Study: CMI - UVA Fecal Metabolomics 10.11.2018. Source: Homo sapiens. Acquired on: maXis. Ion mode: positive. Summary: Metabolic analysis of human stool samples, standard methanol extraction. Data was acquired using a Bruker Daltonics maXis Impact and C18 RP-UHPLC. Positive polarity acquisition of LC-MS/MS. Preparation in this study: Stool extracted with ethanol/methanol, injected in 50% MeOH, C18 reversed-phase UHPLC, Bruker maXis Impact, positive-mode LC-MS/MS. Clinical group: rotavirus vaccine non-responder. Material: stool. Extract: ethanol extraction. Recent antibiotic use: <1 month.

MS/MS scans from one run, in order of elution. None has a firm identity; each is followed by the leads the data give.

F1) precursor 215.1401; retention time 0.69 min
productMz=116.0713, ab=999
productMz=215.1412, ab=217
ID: C10H19N2O3+; most likely C10H18N2O3 as [M+H]+. No structure assigned. This scan alone may not settle the call. (p = 0.77).
Candidates for C10H18N2O3 [M+H]+, with the chance of each: Valylproline, CC(C)C(N)C(=O)N1CCCC1C(=O)O (0.11) | other (0.89)

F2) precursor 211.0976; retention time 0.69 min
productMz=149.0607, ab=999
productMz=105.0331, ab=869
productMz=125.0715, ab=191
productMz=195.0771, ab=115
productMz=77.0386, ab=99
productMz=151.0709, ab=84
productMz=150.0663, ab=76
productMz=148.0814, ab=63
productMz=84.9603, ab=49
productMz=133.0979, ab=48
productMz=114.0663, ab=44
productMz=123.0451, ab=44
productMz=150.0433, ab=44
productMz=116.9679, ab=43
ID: C11H15O4+; most likely C11H14O4 as [M+H]+. No structure assigned. This scan alone may not settle the call. (p = 0.77).
Candidates for C11H14O4 [M+H]+, with the chance of each: 2-(2-Hydroxyethoxy)ethyl benzoate, O=C(OCCOCCO)c1ccccc1 (0.13) | other (0.87)

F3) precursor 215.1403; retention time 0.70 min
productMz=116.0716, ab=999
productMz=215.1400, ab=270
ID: C10H19N2O3+; most likely C10H18N2O3 as [M+H]+. No structure assigned. (p = 0.87).
Candidates for C10H18N2O3 [M+H]+, with the chance of each: Valylproline, CC(C)C(N)C(=O)N1CCCC1C(=O)O (0.14) | other (0.86)

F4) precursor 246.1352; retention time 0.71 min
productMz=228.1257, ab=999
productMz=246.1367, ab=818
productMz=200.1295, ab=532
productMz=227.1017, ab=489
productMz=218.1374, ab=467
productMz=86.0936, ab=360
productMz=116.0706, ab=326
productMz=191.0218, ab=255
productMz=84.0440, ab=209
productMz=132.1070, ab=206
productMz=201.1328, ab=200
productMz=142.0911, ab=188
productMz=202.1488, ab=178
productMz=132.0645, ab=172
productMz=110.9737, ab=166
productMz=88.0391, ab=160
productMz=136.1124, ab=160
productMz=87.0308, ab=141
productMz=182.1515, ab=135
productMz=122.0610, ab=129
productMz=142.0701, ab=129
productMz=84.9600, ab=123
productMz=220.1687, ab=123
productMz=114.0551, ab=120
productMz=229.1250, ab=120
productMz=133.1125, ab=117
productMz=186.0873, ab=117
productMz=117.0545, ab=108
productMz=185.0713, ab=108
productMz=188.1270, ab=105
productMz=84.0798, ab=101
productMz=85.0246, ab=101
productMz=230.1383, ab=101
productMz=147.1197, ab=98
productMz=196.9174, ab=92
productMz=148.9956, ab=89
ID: Losses from the precursor: H2O to 228.1257, CH2O2 to 200.1295. Tentative composition C11H20NO5+.

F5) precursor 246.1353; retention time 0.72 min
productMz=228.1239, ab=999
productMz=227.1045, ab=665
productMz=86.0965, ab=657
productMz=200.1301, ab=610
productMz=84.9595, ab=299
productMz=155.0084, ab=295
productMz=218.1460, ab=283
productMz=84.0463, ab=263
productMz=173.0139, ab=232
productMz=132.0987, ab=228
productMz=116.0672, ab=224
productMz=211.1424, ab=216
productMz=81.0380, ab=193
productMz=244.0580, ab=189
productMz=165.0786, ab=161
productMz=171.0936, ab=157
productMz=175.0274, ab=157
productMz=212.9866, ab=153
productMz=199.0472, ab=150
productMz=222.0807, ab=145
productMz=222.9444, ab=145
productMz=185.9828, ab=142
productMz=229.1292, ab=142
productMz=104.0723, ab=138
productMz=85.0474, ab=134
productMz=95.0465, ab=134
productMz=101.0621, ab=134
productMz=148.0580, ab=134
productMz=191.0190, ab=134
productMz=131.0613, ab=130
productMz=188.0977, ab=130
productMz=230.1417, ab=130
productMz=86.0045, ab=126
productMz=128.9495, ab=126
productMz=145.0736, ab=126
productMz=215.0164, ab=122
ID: Losses from the precursor: H2O to 228.1239, CH2O2 to 200.1301. Fragment formulas: 228.1239 C11H18NO4+, 200.1301 C10H18NO3+, 86.0965 C5H12N+, 84.0463 C4H6NO+. Tentative composition C11H20NO5+. Some main peaks are unassigned, so the spectrum may be mixed.

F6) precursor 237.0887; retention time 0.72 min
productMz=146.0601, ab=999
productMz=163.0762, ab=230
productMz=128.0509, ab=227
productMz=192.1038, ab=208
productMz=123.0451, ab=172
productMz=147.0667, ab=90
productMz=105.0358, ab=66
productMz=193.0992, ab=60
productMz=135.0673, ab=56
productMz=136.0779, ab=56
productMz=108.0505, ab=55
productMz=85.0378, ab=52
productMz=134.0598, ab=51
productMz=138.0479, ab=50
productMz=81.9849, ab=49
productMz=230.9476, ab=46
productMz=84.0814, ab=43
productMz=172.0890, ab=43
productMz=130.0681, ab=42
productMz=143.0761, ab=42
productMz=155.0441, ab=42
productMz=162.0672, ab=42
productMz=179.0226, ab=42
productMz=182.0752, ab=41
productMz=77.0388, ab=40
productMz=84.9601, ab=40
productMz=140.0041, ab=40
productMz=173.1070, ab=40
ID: Peaks explained: 163.0762 C10H11O2+, 146.0601 C9H8NO+. Tentative composition C11H13N2O4+. (p = 0.68)

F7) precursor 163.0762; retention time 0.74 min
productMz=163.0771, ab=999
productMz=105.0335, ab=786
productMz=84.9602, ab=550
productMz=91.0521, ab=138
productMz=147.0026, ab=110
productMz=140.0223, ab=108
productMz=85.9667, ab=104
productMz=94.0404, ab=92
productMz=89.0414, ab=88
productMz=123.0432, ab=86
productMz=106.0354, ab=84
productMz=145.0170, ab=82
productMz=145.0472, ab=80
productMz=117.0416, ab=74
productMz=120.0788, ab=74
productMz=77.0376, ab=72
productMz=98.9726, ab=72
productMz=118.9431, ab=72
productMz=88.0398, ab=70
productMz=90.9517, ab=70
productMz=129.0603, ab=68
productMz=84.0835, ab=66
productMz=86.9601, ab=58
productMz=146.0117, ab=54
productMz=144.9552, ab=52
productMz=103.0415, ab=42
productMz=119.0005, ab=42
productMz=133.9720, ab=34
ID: Tentative composition C10H11O2+. May be an in-source fragment.

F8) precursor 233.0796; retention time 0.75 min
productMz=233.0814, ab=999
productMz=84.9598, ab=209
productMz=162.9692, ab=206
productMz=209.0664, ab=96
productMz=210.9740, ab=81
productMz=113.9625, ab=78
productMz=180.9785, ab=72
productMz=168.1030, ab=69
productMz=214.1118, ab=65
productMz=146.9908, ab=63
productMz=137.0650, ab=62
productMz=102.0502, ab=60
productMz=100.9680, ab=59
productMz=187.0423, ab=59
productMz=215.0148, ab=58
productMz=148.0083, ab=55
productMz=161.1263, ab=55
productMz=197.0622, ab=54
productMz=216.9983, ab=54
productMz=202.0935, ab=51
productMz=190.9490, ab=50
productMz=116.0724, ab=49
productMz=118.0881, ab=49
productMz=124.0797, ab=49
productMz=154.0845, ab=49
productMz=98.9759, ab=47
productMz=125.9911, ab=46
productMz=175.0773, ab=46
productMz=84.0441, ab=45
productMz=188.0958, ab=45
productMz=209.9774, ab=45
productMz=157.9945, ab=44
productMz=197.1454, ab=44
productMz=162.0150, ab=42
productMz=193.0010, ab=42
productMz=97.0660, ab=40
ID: Composition C11H14NaO4+; not identified further. Another ion of the same compound would help confirm this.
